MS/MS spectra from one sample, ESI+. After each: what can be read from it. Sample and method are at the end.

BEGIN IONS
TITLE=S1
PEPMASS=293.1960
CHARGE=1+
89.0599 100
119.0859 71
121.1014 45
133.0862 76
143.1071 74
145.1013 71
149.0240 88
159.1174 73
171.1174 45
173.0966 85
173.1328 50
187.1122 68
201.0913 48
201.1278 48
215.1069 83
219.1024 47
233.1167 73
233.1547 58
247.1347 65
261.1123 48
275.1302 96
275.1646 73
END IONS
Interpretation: Ion formula C14H29O6+; adduct and structure open. This scan alone may not settle the call. RT = 412 s

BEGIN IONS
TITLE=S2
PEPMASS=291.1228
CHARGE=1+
121.0286 100 C7H5O2+
123.0441 20 C7H7O2+
135.0808 28 C9H11O+
157.1015 14 C12H13+
159.1168 12 C12H15+
171.0805 18 C12H11O+
171.1165 12 C13H15+
185.0964 14 C13H13O+
185.1327 13 C14H17+
189.0907 15 C12H13O2+
203.1068 13 C13H15O2+ loss of C3H4O3
205.0977 78
213.0917 28 C14H13O2+ loss of C2H6O3
213.1275 13 C15H17O+ loss of CH2O4
217.0863 32 C13H13O3+ loss of C3H6O2
231.1019 30 C14H15O3+ loss of C2H4O2
231.1378 16
245.1175 32 C15H17O3+ loss of CH2O2
245.1540 15
259.0979 23 C15H15O4+ loss of CH4O
273.1489 19
291.1239 48 C16H19O5+ (precursor)
END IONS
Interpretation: Likely formula C16H18O5 ([M+H]+, ion C16H19O5+). Confidence 0.83. RT = 413 s

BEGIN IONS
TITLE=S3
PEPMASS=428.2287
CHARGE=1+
269.1526 39
273.1134 38
287.1646 30 C18H23O3+
301.1071 33
301.1443 37 C18H21O4+
315.1591 53 C19H23O4+
319.1543 41 C18H23O5+
329.1749 37 C20H25O4+ loss of CH9NO4
333.1354 46
333.1669 53
343.1554 52 C20H23O5+ loss of CH11NO3
347.1498 48 C19H23O6+ loss of C2H11NO2
347.1861 56 C20H27O5+ loss of CH7NO3
357.1709 31 C21H25O5+ loss of H9NO3
361.1656 51 C20H25O6+ loss of CH9NO2
365.1592 51 C19H25O7+ loss of C2H9NO
375.1801 66 C21H27O6+ loss of 2 H2O + NH3
379.1339 49
379.1803 46
393.1446 59
393.1957 100
411.1567 37
END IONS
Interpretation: Likely formula C21H30O8 ([M+NH4]+, ion C21H34NO8+). Confidence 0.94. RT = 414 s

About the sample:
Source given for the study: environmental samples
Instrument: Q Exactive
Run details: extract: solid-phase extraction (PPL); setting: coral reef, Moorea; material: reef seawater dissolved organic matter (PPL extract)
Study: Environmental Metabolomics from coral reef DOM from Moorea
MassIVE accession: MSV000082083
